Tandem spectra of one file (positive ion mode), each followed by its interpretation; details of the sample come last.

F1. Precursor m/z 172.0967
55.0545/29 [C4H7+]
56.0498/38 [C3H6N+]
60.0448/18 [C2H6NO+]
70.0651/75 [C4H8N+]
72.0444/28 [C3H6NO+]
72.0808/33 [C4H10N+]
72.9371/24
84.0444/100 [C4H6NO+]
84.0808/24 [C5H10N+]
85.0396/31
98.0601/36 [C5H8NO+]
99.0552/36
112.0759/21 [C6H10NO+]
113.0343/19
113.9637/45
126.0551/44 [C6H8NO2+]
126.0914/70 [C7H12NO+]
126.1277/57
127.0501/50
130.0500/24 [C5H8NO3+]
155.0448/55
172.0975/38 [C8H14NO3+ precursor]
-> Ion C8H14NO3+, likely [M+H]+ of C8H13NO3; structure open. Estimated probability 0.75. Eluted at 11 s.

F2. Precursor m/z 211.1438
55.0545/18 [C4H7+]
57.0702/13 [C4H9+]
67.0543/23 [C5H7+]
69.0700/18 [C5H9+]
70.0652/80 [C4H8N+]
72.0808/29 [C4H10N+]
79.0542/11 [C6H7+]
81.0334/12 [C5H5O+]
81.0698/23 [C6H9+]
83.0491/12 [C5H7O+]
84.0444/31 [C4H6NO+]
86.0964/49 [C5H12N+]
91.0542/11 [C7H7+]
95.0854/28 [C7H11+]
98.0600/30 [C5H8NO+]
105.0698/10 [C8H9+]
109.1010/10 [C8H13+]
119.0855/10 [C9H11+]
183.1132/18 [C9H15N2O2+]
183.1491/12 [C10H19N2O+]
193.9730/28
211.1443/100 [C11H19N2O2+ precursor]
-> Ion C11H19N2O2+, likely [M+H]+ of C11H18N2O2; structure open. Estimated probability 0.86. Eluted at 11 s.
Possible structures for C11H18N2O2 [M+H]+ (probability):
Cyclo(proline-leucine), CC(C)CC1NC(=O)C2CCCN2C1=O (48%)
none of these (52%)

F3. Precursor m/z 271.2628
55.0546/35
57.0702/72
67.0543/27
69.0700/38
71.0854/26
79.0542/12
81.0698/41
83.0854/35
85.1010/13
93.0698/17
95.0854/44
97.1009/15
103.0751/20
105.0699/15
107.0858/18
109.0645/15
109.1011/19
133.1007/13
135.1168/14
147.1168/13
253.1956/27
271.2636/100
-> Small ions: 103.0751 C5H11O2+, 97.1009 C7H13+, 85.1010 C6H13+, 83.0854 C6H11+, 71.0854 C5H11+, 69.0700 C5H9+, 67.0543 C5H7+, 57.0702 C4H9+, 55.0546 C4H7+. Eluted at 13 s.

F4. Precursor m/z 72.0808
53.0389/3
55.0181/6
55.0545/88 [C4H7+]
56.0497/5 [C3H6N+]
57.0575/32
70.0652/2
72.0808/100 [C4H10N+ precursor]
-> The ion is C4H10N+. May be an in-source fragment. Estimated probability 1.00. Eluted at 13 s.

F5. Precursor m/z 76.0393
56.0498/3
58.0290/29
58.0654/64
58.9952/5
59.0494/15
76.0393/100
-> Ion C2H6NO2+, likely [M+H]+ of C2H5NO2; structure open. Eluted at 14 s.

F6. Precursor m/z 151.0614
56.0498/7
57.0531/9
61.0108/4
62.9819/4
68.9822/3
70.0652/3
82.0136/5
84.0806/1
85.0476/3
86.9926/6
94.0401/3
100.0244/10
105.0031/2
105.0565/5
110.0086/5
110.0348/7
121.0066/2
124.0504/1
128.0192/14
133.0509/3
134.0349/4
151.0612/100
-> The ion is C5H12NO2S+. What was isolated is the M+1 isotope of that ion. Eluted at 14 s.

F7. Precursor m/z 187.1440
62.0602/27 [C2H8NO+]
70.0652/62 [C4H8N+]
72.0808/3
84.0443/9 [C4H6NO+]
84.0807/10 [C5H10N+]
112.9997/100
169.0195/3
-> The ion is C9H19N2O2+. Estimated probability 0.99. Eluted at 14 s.

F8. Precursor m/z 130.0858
56.0498/4 [C3H6N+]
84.0443/61 [C4H6NO+]
84.0807/100 [C5H10N+]
85.0283/2
130.0862/21 [C6H12NO2+ precursor]
-> Tentatively Pipecolic acid, O=C(O)C1CCCCN1 (C6H11NO2, [M+H]+). Estimated probability 0.70. Eluted at 15 s.
Possible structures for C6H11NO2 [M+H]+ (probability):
Pipecolic acid, O=C(O)C1CCCCN1 (70%)
none of these (30%)

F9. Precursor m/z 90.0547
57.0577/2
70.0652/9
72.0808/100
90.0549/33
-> The ion is C3H8NO2+. Much of the strong signal is not assigned to this ion. Eluted at 15 s.

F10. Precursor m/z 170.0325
83.0602/6 [C4H7N2+]
96.0681/8
101.0193/3
109.0757/9
110.0710/9
119.0303/2
124.0868/45
152.0217/100 [C4H7KN3O+]
152.0502/5
153.0352/2
153.0738/5
170.0318/46 [C4H9KN3O2+ precursor]
-> [M+K]+ of C4H9N3O2, probably Creatine, CN(CC(=O)O)C(=N)N. Class: Carboxylic acids and derivatives. Another ion of the same compound would help confirm this. Estimated probability 0.80. Eluted at 16 s.

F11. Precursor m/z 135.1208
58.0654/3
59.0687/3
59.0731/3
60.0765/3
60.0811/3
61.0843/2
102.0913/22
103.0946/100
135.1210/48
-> Ion formula probably C6H16NO2+. What was isolated is the M+1 isotope of that ion. Eluted at 16 s.

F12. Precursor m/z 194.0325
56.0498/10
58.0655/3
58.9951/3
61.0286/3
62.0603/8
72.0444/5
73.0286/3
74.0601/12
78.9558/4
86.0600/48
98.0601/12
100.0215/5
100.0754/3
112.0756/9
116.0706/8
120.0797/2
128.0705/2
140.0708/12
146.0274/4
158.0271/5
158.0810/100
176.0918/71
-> Ion formula probably C6H9KN3O2+. Another ion of the same compound would help confirm this. Eluted at 17 s.

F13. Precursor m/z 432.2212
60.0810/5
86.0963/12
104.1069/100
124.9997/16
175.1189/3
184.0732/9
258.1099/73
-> Small ions: 104.1069 C5H14NO+, 86.0963 C5H12N+, 60.0810 C3H10N+. Possible markers: 104.1069 (choline). Eluted at 17 s.

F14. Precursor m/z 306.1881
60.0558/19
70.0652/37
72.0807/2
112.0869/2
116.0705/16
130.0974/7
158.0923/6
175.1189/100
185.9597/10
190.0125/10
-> Small ions: 158.0923 C6H12N3O2+, 130.0974 C5H12N3O+, 70.0652 C4H8N+. Possible markers: 70.0652 (proline immonium). Eluted at 17 s.

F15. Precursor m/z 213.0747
70.0651/32 [C4H8N+]
72.0809/6 [C4H10N+]
83.0604/5 [C4H7N2+]
84.0807/12 [C5H10N+]
94.9296/7
95.0604/6 [C5H7N2+]
110.0712/100 [C5H8N3+]
112.1118/3
122.0713/18 [C6H8N3+]
156.0767/52 [C6H10N3O2+]
156.9747/12
167.0922/12
169.0585/3
171.0251/3
178.0613/9
182.9908/3
195.0634/12 [C6H12KN4O+]
195.0877/16
196.0484/97 [C6H11KN3O2+]
199.0210/2
213.0751/73 [C6H14KN4O2+ precursor]
-> Tentatively Arginine, NC(N)=NCCCC(N)C(=O)O or a related isomer (C6H14N4O2, [M+K]+). Class: Carboxylic acids and derivatives. A better scan would help confirm this. Estimated probability 0.54. Eluted at 18 s.
Possible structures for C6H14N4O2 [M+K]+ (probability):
Arginine, NC(N)=NCCCC(N)C(=O)O (30%)
none of these (70%)

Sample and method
Species: Mus musculus
MS platform: Q Exactive
Preparation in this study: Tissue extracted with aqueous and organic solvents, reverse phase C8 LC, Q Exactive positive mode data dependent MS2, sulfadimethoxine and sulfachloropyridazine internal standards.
Setting: jejunum
Health: Chagas disease
Method: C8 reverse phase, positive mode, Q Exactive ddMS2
Distance from anus: 35 cm
Treatment: Trypanosoma cruzi infection
Time: 12 days post infection
Material: small intestine tissue
Data set: Mice GIMap Small-Intestine Positive
Repository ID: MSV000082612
